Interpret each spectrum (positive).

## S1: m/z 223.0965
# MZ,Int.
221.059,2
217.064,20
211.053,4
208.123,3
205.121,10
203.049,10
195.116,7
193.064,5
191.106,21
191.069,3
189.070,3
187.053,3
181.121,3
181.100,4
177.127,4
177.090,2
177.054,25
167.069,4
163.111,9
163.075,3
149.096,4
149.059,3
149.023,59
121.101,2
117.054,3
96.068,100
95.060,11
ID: Ion formula C12H15O4+; adduct and structure open. It comes off at 465 s.

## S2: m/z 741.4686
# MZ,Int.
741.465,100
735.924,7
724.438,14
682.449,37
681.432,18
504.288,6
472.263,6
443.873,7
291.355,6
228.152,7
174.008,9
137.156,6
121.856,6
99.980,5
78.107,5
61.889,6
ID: Ion formula probably C45H66NaO7+. This scan alone may not settle the call. It comes off at 467 s.

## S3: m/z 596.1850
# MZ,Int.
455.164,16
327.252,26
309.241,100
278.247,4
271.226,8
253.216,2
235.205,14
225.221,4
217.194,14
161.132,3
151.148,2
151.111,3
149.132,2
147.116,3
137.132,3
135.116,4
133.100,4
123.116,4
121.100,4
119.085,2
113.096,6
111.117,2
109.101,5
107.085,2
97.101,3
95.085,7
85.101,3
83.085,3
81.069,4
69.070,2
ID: Precursor loses C2H8NO4P to 455.164. By mass alone: 113.096 C7H13O+, 95.085 C7H11+. Tentative formulas, best first: C22H35N3O14P+ 0.08. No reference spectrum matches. It comes off at 473 s.

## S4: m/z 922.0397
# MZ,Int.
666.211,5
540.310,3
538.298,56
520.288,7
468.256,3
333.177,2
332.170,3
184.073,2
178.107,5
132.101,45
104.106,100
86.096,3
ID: By mass alone: 132.101 C6H14NO2+, 104.106 C5H14NO+. Formula: undetermined. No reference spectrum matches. It comes off at 474 s.

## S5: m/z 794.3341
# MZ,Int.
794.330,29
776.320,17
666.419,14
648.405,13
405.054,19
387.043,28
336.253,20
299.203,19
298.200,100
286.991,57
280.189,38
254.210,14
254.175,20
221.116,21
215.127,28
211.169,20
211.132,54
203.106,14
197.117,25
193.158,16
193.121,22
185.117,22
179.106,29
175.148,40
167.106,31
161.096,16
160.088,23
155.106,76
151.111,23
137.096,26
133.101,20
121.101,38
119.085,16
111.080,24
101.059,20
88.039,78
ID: Precursor loses H2O to 776.320. By mass alone: 155.106 C9H15O2+, 151.111 C10H15O+, 137.096 C9H13O+, 133.101 C10H13+, 121.101 C9H13+, 119.085 C9H11+, 111.080 C7H11O+, 101.059 C5H9O2+, 88.039 C3H6NO2+. Formula: undetermined. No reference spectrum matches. It comes off at 485 s.

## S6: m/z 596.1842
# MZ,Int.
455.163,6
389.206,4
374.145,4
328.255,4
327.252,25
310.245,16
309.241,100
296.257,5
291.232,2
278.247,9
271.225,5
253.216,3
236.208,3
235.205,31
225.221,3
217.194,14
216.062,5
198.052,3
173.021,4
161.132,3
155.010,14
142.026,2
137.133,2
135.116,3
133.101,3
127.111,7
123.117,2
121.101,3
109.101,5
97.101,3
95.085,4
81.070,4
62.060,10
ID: By mass alone: 127.111 C8H15O+, 62.060 C2H8NO+. Formula: undetermined. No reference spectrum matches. It comes off at 485 s.

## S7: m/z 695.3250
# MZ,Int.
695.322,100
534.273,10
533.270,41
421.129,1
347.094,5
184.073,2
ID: Ion formula probably C33H52NaO14+. It comes off at 491 s.
Peaks: m/z 347.094 C12H20NaO10+; m/z 533.270 C27H42NaO9+; m/z 695.322 precursor

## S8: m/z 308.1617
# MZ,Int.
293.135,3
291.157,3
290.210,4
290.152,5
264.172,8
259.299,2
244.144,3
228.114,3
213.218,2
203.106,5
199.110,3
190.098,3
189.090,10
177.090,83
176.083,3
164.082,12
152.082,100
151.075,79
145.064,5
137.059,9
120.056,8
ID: By mass alone: 137.059 C8H9O2+. Tentative formulas, best first: C13H27NO5P+ 0.16. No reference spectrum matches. It comes off at 493 s.

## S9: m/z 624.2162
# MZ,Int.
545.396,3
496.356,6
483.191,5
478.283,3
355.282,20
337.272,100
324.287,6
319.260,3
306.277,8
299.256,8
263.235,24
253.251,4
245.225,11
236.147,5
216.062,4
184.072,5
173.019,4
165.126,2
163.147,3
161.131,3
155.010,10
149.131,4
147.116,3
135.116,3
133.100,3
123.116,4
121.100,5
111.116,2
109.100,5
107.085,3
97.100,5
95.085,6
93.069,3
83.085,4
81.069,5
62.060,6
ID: By mass alone: 95.085 C7H11+, 62.060 C2H8NO+. Formula: undetermined. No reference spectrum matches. It comes off at 519 s.

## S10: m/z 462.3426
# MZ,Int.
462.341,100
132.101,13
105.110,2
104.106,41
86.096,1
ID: Tentatively LDGCC 14:0, CCCCCCCCCCCCCC(=O)OCC(O)COC(OCC[N+](C)(C)C)C(=O)[O-] or a related isomer (C24H47NO7, [M+H]+). Confidence 0.63. It comes off at 520 s.
Candidates for C24H47NO7 [M+H]+, with the chance of each: 0.63 LDGCC 14:0, CCCCCCCCCCCCCC(=O)OCC(O)COC(OCC[N+](C)(C)C)C(=O)[O-]; 0.37 other
Peaks: m/z 104.106 C5H14NO+; m/z 132.101 C6H14NO2+; m/z 462.341 precursor

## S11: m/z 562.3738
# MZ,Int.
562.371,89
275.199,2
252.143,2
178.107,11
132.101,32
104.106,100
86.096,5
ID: Tentatively LDGCC 22:6, CCC=CCC=CCC=CCC=CCC=CCC=CCCC(=O)OCC(O)COC(OCC[N+](C)(C)C)C(=O)[O-] or a related isomer (C32H51NO7, [M+H]+). Confidence 0.65. It comes off at 533 s.
Candidates for C32H51NO7 [M+H]+, with the chance of each: 0.65 LDGCC 22:6, CCC=CCC=CCC=CCC=CCC=CCC=CCCC(=O)OCC(O)COC(OCC[N+](C)(C)C)C(=O)[O-]; 0.03 CCC=CCC=CCC=CCC=CCC=CCC=CCCC(=O)OC(CO)COC(OCC[N+](C)(C)C)C(=O)[O-] (in silico); 0.32 other
Peaks: m/z 86.096 C5H12N+; m/z 104.106 C5H14NO+; m/z 132.101 C6H14NO2+; m/z 178.107 C7H16NO4+; m/z 562.371 precursor

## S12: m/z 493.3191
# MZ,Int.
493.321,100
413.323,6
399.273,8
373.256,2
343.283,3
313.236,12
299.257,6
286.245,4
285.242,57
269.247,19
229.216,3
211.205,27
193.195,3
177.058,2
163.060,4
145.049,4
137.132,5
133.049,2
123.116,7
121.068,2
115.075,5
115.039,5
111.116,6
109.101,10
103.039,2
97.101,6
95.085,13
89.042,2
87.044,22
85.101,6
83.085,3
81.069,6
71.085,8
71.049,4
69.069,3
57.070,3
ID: Tentative formulas, best first: C25H49O7S+ 0.82. Top candidate: [M+H]+ of C25H48O7S. Assuming C25H49O7S+: fragment formulas: 413.323 C24H45O5+, 399.273 C22H39O6+, 343.283 C20H39O4+, 313.236 C18H33O4+, 299.257 C18H35O3+, 285.242 C17H33O3+, 269.247 C17H33O2+, 229.216 C14H29O2+, 211.205 C14H27O+, 193.195 C14H25+, 163.060 C6H11O5+, 145.049 C6H9O4+, 137.132 C10H17+, 123.116 C9H15+, 115.075 C6H11O2+, 115.039 C5H7O3+, 111.116 C8H15+, 109.101 C8H13+, 103.039 C4H7O3+, 97.101 C7H13+, 95.085 C7H11+, 89.042 C4H9S+, 87.044 C4H7O2+, 85.101 C6H13+, 83.085 C6H11+, 81.069 C6H9+, 71.085 C5H11+, 71.049 C4H7O+, 69.069 C5H9+, 57.070 C4H9+. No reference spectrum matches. It comes off at 536 s.

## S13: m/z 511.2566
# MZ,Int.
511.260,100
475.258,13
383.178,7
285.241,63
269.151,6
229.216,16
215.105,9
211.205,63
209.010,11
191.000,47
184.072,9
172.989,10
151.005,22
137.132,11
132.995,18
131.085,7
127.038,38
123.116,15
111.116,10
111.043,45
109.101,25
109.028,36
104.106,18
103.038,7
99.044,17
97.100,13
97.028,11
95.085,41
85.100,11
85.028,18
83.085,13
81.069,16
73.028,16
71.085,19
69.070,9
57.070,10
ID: By mass alone: 137.132 C10H17+, 131.085 C10H11+, 127.038 C6H7O3+, 123.116 C9H15+, 111.116 C8H15+, 111.043 C6H7O2+, 109.101 C8H13+, 109.028 C6H5O2+, 104.106 C5H14NO+, 103.038 C4H7O3+, 99.044 C5H7O2+, 97.100 C7H13+, 97.028 C5H5O2+, 95.085 C7H11+, 85.100 C6H13+, 85.028 C4H5O2+, 83.085 C6H11+, 81.069 C6H9+, 73.028 C3H5O2+, 71.085 C5H11+, 69.070 C5H9+, 57.070 C4H9+. Formula: undetermined. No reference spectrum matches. It comes off at 537 s.

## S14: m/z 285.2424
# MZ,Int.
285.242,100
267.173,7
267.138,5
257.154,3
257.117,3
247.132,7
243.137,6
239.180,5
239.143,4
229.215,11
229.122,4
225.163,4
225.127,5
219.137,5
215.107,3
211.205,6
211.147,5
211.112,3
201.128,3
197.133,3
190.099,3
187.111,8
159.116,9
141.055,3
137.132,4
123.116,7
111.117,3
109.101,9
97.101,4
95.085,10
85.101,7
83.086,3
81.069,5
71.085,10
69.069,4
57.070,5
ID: Ion formula C17H33O3+; adduct and structure open. It comes off at 540 s.

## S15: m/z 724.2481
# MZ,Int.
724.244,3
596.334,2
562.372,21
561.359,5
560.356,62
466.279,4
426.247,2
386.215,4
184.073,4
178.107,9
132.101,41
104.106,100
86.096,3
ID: By mass alone: 132.101 C6H14NO2+, 104.106 C5H14NO+. Formula: undetermined. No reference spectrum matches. It comes off at 541 s.

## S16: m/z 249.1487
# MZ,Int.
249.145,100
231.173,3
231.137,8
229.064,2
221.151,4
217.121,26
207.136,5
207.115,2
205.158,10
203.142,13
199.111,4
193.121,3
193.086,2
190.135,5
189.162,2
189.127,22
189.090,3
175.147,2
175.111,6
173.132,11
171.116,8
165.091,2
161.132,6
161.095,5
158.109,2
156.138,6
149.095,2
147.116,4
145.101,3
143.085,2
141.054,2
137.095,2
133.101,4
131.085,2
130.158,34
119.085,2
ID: Precursor loses CH4O to 217.121, CO2 to 205.158, CH2O2 to 203.142, C2H4O2 to 189.127. By mass alone: 173.132 C13H17+, 171.116 C13H15+, 165.091 C10H13O2+, 161.132 C12H17+, 156.138 C9H18NO+, 149.095 C10H13O+, 147.116 C11H15+, 145.101 C11H13+, 141.054 C7H9O3+, 133.101 C10H13+, 131.085 C10H11+, 130.158 C8H20N+. Formula: undetermined. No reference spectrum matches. It comes off at 542 s.

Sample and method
Source given for the study: environmental samples
Instrument: LTQ Orbitrap Elite
Material: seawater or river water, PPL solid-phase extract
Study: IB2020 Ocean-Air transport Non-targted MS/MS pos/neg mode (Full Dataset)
